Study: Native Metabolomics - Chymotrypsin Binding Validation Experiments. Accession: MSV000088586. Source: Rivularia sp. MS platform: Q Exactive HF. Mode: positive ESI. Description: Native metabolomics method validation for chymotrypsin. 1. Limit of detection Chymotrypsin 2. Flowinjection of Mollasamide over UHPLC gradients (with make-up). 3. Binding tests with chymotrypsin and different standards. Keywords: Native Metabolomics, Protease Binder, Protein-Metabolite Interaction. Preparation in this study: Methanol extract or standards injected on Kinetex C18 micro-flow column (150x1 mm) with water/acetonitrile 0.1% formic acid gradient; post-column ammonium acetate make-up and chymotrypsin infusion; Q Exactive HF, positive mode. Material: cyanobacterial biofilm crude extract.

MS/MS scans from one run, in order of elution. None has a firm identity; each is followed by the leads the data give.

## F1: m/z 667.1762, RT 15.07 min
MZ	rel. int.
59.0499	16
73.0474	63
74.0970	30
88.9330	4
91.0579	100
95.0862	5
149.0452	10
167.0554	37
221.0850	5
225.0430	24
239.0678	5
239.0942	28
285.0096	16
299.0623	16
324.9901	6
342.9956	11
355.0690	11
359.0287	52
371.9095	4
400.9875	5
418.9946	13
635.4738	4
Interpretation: Likely siloxane background ion.

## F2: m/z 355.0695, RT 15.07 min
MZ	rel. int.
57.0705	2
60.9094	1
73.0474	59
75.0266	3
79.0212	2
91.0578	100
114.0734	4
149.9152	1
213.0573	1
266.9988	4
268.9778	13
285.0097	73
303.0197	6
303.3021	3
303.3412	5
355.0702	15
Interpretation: Likely siloxane background ion.

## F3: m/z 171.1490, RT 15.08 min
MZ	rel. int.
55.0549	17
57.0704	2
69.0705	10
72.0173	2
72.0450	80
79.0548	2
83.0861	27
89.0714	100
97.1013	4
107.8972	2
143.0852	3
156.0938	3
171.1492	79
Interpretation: C9H19N2O+; most likely C9H18N2O as [M+H]+. No structure assigned.
Structure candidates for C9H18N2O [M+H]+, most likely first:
- 0.23 3-Cyclohexyl-1,1-dimethylurea, CN(C)C(=O)NC1CCCCC1
- 0.77 something else
Peaks:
- 171.1492 C9H19N2O+ precursor
- 97.1013 C7H13+ (loss of C2H6N2O)
- 89.0714 C3H9N2O+ (loss of C6H10)
- 83.0861 C6H11+ (loss of C3H8N2O)
- 72.0450 C3H6NO+ (loss of C6H13N)
- 69.0705 C5H9+
- 55.0549 C4H7+

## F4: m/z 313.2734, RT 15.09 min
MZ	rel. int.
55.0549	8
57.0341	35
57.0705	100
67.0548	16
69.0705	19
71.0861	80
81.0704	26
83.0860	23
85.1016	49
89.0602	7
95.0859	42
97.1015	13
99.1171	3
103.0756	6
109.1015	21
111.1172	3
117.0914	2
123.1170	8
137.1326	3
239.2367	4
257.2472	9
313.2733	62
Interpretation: Tentatively the lipid MG 16:0 (C19H38O4, [M+H-H2O]+).
Peaks:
- 313.2733 C19H37O3+ precursor
- 257.2472 C16H33O2+ (loss of C3H4O)
- 123.1170 C9H15+
- 109.1015 C8H13+
- 103.0756 C5H11O2+
- 97.1015 C7H13+
- 95.0859 C7H11+
- 85.1016 C6H13+
- 83.0860 C6H11+
- 81.0704 C6H9+
- 71.0861 C5H11+
- 69.0705 C5H9+
- 67.0548 C5H7+
- 57.0705 C4H9+
- 57.0341 C3H5O+
- 55.0549 C4H7+

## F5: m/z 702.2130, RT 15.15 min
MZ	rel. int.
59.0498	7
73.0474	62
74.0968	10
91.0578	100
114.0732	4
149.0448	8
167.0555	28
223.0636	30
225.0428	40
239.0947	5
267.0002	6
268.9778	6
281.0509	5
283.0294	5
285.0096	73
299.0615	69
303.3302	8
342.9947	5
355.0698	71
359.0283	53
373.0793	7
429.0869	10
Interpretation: Likely siloxane background ion.

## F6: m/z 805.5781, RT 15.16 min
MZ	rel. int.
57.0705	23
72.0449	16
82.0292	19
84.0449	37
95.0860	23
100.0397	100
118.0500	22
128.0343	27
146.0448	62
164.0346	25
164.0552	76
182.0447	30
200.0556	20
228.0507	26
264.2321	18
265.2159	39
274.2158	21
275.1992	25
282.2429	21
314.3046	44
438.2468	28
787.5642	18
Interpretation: Small ions: 146.0448 C5H8NO4+, 128.0343 C5H6NO3+, 118.0500 C4H8NO3+, 100.0397 C4H6NO2+, 95.0860 C7H11+, 84.0449 C4H6NO+, 82.0292 C4H4NO+, 72.0449 C3H6NO+, 57.0705 C4H9+. Often a marker: 84.0449 (glutamate or glutamine fragment); isomers are possible. No formula scored well. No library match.

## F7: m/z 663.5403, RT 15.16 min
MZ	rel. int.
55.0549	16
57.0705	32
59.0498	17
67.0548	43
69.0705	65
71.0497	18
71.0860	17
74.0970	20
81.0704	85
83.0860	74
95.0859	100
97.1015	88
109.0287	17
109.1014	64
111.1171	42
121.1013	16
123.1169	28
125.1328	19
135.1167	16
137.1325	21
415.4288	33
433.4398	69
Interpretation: Tentative composition C37H75O9+.
Peaks:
- 137.1325 C10H17+
- 135.1167 C10H15+
- 125.1328 C9H17+
- 123.1169 C9H15+
- 121.1013 C9H13+
- 111.1171 C8H15+
- 109.1014 C8H13+
- 109.0287 C6H5O2+
- 97.1015 C7H13+
- 95.0859 C7H11+
- 83.0860 C6H11+
- 81.0704 C6H9+
- 71.0860 C5H11+
- 71.0497 C4H7O+
- 69.0705 C5H9+
- 67.0548 C5H7+
- 59.0498 C3H7O+
- 57.0705 C4H9+
- 55.0549 C4H7+

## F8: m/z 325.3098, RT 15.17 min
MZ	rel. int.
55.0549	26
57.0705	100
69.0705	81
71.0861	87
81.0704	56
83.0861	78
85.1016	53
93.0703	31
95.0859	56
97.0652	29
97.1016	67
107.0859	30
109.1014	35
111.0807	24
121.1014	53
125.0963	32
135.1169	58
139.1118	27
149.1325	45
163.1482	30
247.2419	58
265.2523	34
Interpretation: Probably FA 21:1, C21H40O2, as [M+H]+.
Peaks:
- 265.2523 C18H33O+ (loss of C3H8O)
- 247.2419 C18H31+ (loss of C3H10O2)
- 163.1482 C12H19+
- 149.1325 C11H17+
- 139.1118 C9H15O+
- 135.1169 C10H15+
- 125.0963 C8H13O+
- 121.1014 C9H13+
- 111.0807 C7H11O+
- 109.1014 C8H13+
- 107.0859 C8H11+
- 97.1016 C7H13+
- 97.0652 C6H9O+
- 95.0859 C7H11+
- 93.0703 C7H9+
- 85.1016 C6H13+
- 83.0861 C6H11+
- 81.0704 C6H9+
- 71.0861 C5H11+
- 69.0705 C5H9+
- 57.0705 C4H9+
- 55.0549 C4H7+

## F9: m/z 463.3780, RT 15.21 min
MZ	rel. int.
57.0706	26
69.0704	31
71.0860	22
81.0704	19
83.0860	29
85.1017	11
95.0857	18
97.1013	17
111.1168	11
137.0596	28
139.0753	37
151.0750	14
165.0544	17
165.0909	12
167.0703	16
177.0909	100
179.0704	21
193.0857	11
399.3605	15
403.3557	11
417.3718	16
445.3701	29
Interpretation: C29H51O4+; most likely C29H50O4 as [M+H]+. No structure assigned.
Structure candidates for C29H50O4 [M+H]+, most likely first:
- 0.12 CC1=C(C)C(=O)C2(CCC(C)(O)CCCC(C)CCCC(C)CCCC(C)C)OC2(C)C1=O
- 0.08 Alpha-Tocospiro A, CC(=O)C1(O)C(C)=C(C)C(=O)C12CCC(C)(CCCC(C)CCCC(C)CCCC(C)C)O2
- 0.08 CC1=C(CCC(C)(O)CCCC(C)CCCC(C)CCCC(C)C)C(=O)C2(C)OC2(C)C1=O
- 0.06 CC(=O)C12OC(C)(CCCC(C)CCCC(C)CCCC(C)C)CCC1(O)C(=O)C(C)=C2C
- 0.04 CC1=C(C)C(=O)C2(CCC(C)(CCCC(C)CCCC(C)CCCC(C)C)O2)C(C)(O)C1=O
- 0.62 something else
Peaks:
- 193.0857 C11H13O3+
- 179.0704 C10H11O3+
- 177.0909 C11H13O2+
- 167.0703 C9H11O3+
- 165.0909 C10H13O2+
- 165.0544 C9H9O3+
- 151.0750 C9H11O2+
- 139.0753 C8H11O2+
- 137.0596 C8H9O2+
- 111.1168 C8H15+
- 97.1013 C7H13+
- 95.0857 C7H11+
- 85.1017 C6H13+
- 83.0860 C6H11+
- 81.0704 C6H9+
- 71.0860 C5H11+
- 69.0704 C5H9+
- 57.0706 C4H9+

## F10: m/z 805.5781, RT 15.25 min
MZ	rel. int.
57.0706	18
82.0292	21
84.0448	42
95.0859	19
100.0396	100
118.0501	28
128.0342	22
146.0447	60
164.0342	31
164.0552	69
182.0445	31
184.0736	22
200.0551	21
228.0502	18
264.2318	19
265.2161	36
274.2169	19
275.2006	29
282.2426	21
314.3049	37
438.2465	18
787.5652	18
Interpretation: Small ions: 164.0342 C8H6NO3+, 128.0342 C5H6NO3+, 118.0501 C4H8NO3+, 100.0396 C4H6NO2+, 95.0859 C7H11+, 84.0448 C4H6NO+, 82.0292 C4H4NO+. Often a marker: 84.0448 (glutamate or glutamine fragment); isomers are possible. No formula scored well. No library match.

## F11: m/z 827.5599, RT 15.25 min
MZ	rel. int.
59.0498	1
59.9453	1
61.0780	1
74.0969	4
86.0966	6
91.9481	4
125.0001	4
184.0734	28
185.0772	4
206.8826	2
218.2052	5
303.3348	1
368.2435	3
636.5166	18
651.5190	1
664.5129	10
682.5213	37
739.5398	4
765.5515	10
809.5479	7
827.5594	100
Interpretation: Small ions: 86.0966 C5H12N+, 74.0969 C4H12N+. No formula scored well. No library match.

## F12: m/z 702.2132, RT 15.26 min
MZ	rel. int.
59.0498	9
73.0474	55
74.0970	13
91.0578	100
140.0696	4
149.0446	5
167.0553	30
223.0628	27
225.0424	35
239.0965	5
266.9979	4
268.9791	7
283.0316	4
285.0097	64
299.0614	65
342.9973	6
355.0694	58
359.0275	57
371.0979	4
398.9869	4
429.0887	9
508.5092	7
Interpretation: Likely siloxane background ion.

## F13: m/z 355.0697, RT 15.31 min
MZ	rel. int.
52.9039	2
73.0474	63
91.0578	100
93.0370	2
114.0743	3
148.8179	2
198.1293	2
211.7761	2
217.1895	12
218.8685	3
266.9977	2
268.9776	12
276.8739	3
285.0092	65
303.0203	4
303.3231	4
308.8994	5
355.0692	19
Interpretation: Likely siloxane background ion.

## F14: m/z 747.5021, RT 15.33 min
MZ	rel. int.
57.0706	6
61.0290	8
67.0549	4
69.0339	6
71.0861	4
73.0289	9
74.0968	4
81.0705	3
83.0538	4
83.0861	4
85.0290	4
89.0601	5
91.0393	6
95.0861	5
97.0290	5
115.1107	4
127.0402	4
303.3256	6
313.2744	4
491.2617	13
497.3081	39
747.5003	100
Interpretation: Small ions: 97.0290 C5H5O2+, 95.0861 C7H11+, 91.0393 C3H7O3+, 89.0601 C4H9O2+, 85.0290 C4H5O2+, 83.0861 C6H11+, 81.0705 C6H9+, 74.0968 C4H12N+, 73.0289 C3H5O2+, 71.0861 C5H11+, 69.0339 C4H5O+, 67.0549 C5H7+, 61.0290 C2H5O2+. No formula scored well. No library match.

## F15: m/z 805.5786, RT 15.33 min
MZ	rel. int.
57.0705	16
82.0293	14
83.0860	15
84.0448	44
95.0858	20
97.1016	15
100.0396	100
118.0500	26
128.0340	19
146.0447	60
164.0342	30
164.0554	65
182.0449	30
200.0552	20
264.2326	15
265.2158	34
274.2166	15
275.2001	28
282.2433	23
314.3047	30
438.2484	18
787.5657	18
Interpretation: Small ions: 164.0342 C8H6NO3+, 118.0500 C4H8NO3+, 100.0396 C4H6NO2+, 97.1016 C7H13+, 95.0858 C7H11+, 84.0448 C4H6NO+, 83.0860 C6H11+, 82.0293 C4H4NO+. Often a marker: 84.0448 (glutamate or glutamine fragment); isomers are possible. No formula scored well. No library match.

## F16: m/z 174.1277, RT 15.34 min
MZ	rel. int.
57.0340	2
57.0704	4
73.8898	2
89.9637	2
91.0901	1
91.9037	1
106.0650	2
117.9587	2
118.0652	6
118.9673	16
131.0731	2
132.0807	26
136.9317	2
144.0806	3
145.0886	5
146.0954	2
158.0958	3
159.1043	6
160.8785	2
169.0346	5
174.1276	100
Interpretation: [M+H]+ of C12H15N; probably 2,2,4-Trimethyl-1,2-dihydroquinoline, CC1=CC(C)(C)Nc2ccccc21 or a near isomer. Class: Quinolines and derivatives.
Structure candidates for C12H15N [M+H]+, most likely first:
- 0.42 2,2,4-Trimethyl-1,2-dihydroquinoline, CC1=CC(C)(C)Nc2ccccc21
- 0.58 something else
Peaks:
- 174.1276 C12H16N+ precursor
- 159.1043 C11H13N+•
- 145.0886 C10H11N+•
- 144.0806 C10H10N+ (loss of C2H6)
- 132.0807 C9H10N+ (loss of C3H6)
- 118.0652 C8H8N+ (loss of C4H8)
- 106.0650 C7H8N+ (loss of C5H8)
- 57.0704 C4H9+

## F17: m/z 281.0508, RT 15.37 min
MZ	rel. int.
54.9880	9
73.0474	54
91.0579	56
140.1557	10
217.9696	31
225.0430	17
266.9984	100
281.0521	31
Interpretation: Likely siloxane background ion.

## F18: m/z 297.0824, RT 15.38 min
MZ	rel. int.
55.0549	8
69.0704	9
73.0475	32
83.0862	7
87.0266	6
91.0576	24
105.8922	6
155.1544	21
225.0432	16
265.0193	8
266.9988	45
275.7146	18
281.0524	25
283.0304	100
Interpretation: Small ions: 69.0704 C5H9+. No formula scored well. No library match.

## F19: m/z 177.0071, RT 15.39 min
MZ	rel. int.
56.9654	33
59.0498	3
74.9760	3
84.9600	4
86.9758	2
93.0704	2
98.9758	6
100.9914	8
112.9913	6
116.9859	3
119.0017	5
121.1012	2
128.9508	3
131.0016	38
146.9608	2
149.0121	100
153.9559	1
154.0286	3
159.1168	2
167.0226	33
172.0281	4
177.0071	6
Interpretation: Probably not a sample metabolite as such: calcium adduct ion, CaC4H9O5+.

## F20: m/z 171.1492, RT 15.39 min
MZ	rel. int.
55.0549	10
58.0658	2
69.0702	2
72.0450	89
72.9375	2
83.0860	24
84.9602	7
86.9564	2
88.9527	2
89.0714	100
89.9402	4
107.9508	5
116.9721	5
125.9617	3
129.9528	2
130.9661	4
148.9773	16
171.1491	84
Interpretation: C9H19N2O+; most likely C9H18N2O as [M+H]+. No structure assigned.
Structure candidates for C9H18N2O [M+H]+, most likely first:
- 0.23 3-Cyclohexyl-1,1-dimethylurea, CN(C)C(=O)NC1CCCCC1
- 0.77 something else
Peaks:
- 171.1491 C9H19N2O+ precursor
- 89.0714 C3H9N2O+ (loss of C6H10)
- 83.0860 C6H11+ (loss of C3H8N2O)
- 72.0450 C3H6NO+ (loss of C6H13N)
- 55.0549 C4H7+

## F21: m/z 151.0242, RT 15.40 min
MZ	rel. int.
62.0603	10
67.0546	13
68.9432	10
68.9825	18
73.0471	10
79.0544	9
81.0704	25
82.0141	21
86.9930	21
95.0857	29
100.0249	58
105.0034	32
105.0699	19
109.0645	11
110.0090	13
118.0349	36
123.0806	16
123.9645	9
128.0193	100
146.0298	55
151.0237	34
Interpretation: No formula scored well. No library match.

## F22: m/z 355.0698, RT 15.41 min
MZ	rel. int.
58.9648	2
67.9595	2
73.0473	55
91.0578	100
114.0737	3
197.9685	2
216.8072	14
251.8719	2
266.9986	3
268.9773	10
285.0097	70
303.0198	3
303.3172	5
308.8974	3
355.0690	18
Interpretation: Likely siloxane background ion.
